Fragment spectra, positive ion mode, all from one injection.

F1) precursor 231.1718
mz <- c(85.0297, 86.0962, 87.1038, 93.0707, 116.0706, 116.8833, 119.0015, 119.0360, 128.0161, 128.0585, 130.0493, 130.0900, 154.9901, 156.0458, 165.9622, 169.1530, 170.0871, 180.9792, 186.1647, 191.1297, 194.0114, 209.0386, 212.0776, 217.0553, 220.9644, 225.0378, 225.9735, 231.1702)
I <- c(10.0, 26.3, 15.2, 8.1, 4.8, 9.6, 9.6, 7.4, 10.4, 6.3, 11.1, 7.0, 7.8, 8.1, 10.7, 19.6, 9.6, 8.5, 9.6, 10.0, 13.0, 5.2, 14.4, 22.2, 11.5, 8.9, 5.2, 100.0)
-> Ion formula probably C11H23N2O3+. This scan alone may not settle the call. Observed at 1.6 min.

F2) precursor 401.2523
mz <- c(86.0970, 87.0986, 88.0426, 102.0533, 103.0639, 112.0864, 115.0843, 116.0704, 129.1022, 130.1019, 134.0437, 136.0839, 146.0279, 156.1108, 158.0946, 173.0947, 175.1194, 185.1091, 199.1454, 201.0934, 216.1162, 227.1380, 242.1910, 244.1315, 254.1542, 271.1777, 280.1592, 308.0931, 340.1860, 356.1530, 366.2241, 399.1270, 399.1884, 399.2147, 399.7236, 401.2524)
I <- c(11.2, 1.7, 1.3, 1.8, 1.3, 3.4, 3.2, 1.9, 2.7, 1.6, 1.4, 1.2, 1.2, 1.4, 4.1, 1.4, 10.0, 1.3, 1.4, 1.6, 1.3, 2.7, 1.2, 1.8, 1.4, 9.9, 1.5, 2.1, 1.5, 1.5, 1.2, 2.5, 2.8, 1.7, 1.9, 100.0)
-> Low-mass fragments fit 116.0704 C5H10NO2+, 112.0864 C5H10N3+, 86.0970 C5H12N+. Observed at 1.6 min.

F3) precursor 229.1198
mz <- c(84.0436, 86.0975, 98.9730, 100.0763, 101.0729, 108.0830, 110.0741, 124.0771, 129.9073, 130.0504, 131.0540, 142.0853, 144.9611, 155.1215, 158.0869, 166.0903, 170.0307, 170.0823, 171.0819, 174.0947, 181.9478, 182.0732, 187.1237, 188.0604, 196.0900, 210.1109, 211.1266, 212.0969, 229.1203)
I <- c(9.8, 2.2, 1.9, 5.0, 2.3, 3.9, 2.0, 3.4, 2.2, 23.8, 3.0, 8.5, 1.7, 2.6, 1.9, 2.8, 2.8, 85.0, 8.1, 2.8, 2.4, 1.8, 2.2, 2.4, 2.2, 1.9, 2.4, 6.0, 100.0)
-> Ion formula probably C10H17N2O4+. The call may need more than this one scan. Observed at 1.6 min.
Assigned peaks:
84.0436: C4H6NO+ (C6H11NO3 lost)
100.0763: C5H10NO+ (C5H7NO3 lost)
130.0504: C5H8NO3+ (C5H9NO lost)
170.0823: C8H12NO3+ (C2H5NO lost)
229.1203: C10H17N2O4+ precursor

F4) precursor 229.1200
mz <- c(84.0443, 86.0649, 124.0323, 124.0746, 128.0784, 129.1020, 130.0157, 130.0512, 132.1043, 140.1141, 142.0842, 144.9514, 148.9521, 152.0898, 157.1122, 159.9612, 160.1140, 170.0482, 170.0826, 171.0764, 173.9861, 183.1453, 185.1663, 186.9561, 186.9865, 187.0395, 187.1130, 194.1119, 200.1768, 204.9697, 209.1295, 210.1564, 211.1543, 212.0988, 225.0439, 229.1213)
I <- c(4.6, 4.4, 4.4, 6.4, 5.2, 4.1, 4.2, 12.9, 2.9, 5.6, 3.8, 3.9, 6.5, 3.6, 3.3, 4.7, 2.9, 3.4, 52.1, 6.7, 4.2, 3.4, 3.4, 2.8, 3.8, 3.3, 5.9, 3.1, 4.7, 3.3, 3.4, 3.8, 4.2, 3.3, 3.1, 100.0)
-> Low-mass fragments fit 171.0764 C7H11N2O3+, 84.0443 C4H6NO+. Observed at 1.7 min.

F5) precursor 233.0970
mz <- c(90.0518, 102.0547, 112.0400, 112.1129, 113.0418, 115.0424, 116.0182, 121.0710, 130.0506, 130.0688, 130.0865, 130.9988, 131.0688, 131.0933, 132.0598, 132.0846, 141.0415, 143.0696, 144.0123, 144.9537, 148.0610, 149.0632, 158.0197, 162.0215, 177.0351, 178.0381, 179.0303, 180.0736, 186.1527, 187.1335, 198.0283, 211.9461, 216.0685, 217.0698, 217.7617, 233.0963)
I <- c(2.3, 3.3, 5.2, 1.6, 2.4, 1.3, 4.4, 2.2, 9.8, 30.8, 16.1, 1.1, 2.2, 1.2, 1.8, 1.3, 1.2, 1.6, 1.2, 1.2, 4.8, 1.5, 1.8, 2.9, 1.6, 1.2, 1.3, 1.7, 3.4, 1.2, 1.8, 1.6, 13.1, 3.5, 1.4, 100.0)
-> C9H17N2O3S+; most likely C9H16N2O3S as [M+H]+. No structure assigned. Class: Carboxylic acids and derivatives. Observed at 1.7 min.
Ranked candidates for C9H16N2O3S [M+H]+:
C=CCCSCC(N)C(=O)NCC(=O)O (in silico), p=0.06
CC1(C)CSCC(C(=O)NCC(=O)O)N1 (in silico), p=0.04
not listed, p=0.90
Assigned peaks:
102.0547: C4H8NO2+ (C5H9NOS lost)
112.0400: C5H6NO2+ (C4H11NOS lost)
112.1129: C7H14N+ (C2H3NO3S lost)
130.0506: C5H8NO3+ (C4H9NS lost)
130.0688: C6H12NS+ (C3H5NO3 lost)
130.0865: C6H12NO2+ (C3H5NOS lost)
132.0846: C6H14NS+ (C3H3NO3 lost)
143.0696: C7H11O3+ (C2H6N2S lost)
162.0215: C5H8NO3S+ (C4H9N lost)
216.0685: C9H14NO3S+ (NH3 lost)
233.0963: C9H17N2O3S+ precursor

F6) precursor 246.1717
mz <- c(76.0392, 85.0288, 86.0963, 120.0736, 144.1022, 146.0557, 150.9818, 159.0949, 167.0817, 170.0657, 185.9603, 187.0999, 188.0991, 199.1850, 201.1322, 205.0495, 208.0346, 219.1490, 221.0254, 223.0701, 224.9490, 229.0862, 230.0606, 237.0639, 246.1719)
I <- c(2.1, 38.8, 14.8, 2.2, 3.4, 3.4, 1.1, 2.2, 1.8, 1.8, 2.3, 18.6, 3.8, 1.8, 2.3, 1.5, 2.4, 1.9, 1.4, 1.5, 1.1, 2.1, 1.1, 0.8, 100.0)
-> Ion formula probably C12H24NO4+. This scan alone may not settle the call. Observed at 1.7 min.
Assigned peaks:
76.0392: C2H6NO2+ (C10H18O2 lost)
85.0288: C4H5O2+ (C8H19NO2 lost)
86.0963: C5H12N+ (C7H12O4 lost)
144.1022: C7H14NO2+ (C5H10O2 lost)
246.1719: C12H24NO4+ precursor

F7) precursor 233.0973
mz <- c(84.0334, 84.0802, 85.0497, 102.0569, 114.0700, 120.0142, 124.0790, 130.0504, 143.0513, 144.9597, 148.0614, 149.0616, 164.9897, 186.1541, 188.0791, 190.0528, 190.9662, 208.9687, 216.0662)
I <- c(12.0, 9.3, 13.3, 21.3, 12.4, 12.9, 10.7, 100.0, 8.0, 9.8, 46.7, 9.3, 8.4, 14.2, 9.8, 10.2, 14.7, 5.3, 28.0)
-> Low-mass fragments fit 130.0504 C5H8NO3+. Observed at 1.7 min.

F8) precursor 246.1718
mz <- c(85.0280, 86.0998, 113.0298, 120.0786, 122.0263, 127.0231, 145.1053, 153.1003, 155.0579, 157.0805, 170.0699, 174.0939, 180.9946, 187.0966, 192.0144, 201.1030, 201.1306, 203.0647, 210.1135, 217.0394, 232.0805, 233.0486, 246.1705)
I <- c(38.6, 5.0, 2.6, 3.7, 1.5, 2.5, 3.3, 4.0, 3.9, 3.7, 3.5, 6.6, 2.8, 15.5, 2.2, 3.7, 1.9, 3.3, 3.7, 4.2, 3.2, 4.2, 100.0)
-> Ion formula C12H24NO4+; adduct and structure open. This scan alone may not settle the call. Observed at 1.7 min.
Assigned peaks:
85.0280: C4H5O2+ (C8H19NO2 lost)
187.0966: C9H15O4+ (C3H9N lost)
246.1705: C12H24NO4+ precursor

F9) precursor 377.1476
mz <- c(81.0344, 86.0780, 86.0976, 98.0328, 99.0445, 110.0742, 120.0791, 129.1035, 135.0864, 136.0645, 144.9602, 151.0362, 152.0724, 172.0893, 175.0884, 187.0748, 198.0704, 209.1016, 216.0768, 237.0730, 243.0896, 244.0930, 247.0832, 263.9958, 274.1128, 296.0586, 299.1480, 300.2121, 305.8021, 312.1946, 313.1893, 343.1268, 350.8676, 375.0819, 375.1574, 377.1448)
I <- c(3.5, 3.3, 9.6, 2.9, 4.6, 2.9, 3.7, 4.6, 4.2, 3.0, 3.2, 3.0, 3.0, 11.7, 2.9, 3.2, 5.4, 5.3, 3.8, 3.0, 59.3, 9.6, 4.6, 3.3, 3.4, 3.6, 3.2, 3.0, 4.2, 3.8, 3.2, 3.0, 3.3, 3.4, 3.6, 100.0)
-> [M+H]+ of C17H20N4O6; best candidate, uncertain: Riboflavin, Cc1cc2nc3c(=O)[nH]c(=O)nc-3n(CC(O)C(O)C(O)CO)c2cc1C. Class: Pteridines and derivatives. Observed at 1.8 min.
Ranked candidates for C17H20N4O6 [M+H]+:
Riboflavin, Cc1cc2nc3c(=O)[nH]c(=O)nc-3n(CC(O)C(O)C(O)CO)c2cc1C, p=0.56
Cc1ccc2c(nc3c(=O)[nH]c(=O)nc-3n2CC(O)C(O)C(O)CO)c1C, p=0.05
not listed, p=0.39
Assigned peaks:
81.0344: C5H5O+
86.0976: C5H12N+
99.0445: C5H7O2+
129.1035: C6H13N2O+
151.0362: C3H7N2O5+
172.0893: C12H12O+•
216.0768: C11H10N3O2+ (C6H11NO4 lost)
243.0896: C14H13NO3+•
247.0832: C11H11N4O3+ (C6H10O3 lost)
377.1448: C17H21N4O6+ precursor

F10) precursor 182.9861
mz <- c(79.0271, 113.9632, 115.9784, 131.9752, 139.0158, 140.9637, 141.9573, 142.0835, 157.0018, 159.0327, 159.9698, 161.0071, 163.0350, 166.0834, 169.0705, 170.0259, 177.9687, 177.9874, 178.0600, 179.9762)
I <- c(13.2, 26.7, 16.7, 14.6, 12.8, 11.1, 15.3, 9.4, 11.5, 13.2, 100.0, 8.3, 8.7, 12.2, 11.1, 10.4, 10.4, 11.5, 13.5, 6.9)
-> Reads as inorganic or metal-containing ion. This scan alone may not settle the call. Observed at 1.9 min.

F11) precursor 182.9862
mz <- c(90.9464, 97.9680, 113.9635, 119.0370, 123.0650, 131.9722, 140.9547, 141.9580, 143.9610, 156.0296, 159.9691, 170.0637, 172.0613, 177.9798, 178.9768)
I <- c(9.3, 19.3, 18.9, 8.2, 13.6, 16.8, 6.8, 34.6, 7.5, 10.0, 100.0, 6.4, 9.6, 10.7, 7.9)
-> Reads as inorganic or metal-containing ion. Observed at 2.0 min.

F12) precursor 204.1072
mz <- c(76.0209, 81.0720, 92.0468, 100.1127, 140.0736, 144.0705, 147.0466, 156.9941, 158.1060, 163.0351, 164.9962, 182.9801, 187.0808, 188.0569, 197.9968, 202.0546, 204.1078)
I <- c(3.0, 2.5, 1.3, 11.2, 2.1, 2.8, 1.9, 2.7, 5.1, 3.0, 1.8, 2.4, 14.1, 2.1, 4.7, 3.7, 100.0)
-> Precursor loses NH3 to 187.0808. Low-mass fragments fit 100.1127 C6H14N+. Observed at 2.0 min.

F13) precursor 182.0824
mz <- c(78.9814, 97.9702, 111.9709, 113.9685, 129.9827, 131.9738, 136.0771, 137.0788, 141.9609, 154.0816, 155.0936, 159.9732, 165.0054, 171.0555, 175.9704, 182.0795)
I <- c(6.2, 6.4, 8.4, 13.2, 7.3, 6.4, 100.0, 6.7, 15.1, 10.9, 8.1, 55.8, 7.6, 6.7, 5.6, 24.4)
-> Ion formula probably C9H12NO3+. The call may need more than this one scan. Observed at 2.0 min.

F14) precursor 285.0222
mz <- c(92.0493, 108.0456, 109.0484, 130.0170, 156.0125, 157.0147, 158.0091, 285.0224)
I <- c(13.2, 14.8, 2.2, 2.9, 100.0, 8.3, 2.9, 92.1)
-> [M+H]+ of C10H9ClN4O2S; best candidate, uncertain: Sulfachloropyridazine, Nc1ccc(S(=O)(=O)Nc2ccc(Cl)nn2)cc1. Class: Benzene and substituted derivatives. Observed at 2.1 min.
Ranked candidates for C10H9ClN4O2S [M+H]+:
Sulfachloropyridazine, Nc1ccc(S(=O)(=O)Nc2ccc(Cl)nn2)cc1, p=0.61
Sulfaclozine, Nc1ccc(S(=O)(=O)Nc2cncc(Cl)n2)cc1, p=0.04
not listed, p=0.35
Assigned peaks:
92.0493: C6H6N+ (C4H4ClN3O2S lost)
108.0456: C6H6NO+ (C4H4ClN3OS lost)
156.0125: C6H6NO2S+ (C4H4ClN3 lost)
285.0224: C10H10ClN4O2S+ precursor

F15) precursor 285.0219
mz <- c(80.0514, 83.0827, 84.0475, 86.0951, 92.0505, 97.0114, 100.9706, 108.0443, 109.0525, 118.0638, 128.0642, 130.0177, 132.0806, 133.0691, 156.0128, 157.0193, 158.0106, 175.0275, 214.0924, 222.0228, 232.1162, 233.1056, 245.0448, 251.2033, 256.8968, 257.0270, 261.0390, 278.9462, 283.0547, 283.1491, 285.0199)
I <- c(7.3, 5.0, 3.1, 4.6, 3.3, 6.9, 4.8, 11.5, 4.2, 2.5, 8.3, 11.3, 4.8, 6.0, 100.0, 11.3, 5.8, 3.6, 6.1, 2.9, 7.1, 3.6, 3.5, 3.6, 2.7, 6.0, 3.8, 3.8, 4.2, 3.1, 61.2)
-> [M+H]+ of C10H9ClN4O2S, probably Sulfachloropyridazine, Nc1ccc(S(=O)(=O)Nc2ccc(Cl)nn2)cc1. Observed at 2.1 min.

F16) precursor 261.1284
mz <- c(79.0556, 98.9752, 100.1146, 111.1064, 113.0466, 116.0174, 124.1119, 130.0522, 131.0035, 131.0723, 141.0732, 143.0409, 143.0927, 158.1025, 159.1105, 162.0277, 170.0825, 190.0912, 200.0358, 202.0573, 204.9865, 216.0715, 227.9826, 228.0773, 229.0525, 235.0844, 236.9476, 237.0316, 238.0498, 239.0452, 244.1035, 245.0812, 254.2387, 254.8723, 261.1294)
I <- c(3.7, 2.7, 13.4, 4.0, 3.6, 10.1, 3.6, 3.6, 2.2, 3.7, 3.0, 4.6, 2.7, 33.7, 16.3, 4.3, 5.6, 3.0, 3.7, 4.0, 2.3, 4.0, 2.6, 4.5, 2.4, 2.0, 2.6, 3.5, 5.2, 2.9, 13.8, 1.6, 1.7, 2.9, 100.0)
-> Precursor loses C2H7N to 216.0715. Low-mass fragments fit 124.1119 C8H14N+. Observed at 2.2 min.

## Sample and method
Species: Mus musculus
Acquired on: Bruker impact HD (Q-TOF)
Preparation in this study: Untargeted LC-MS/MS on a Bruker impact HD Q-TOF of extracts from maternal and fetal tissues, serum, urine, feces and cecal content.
Run details: time: embryonic day 17.5; material: maternal brain
Project: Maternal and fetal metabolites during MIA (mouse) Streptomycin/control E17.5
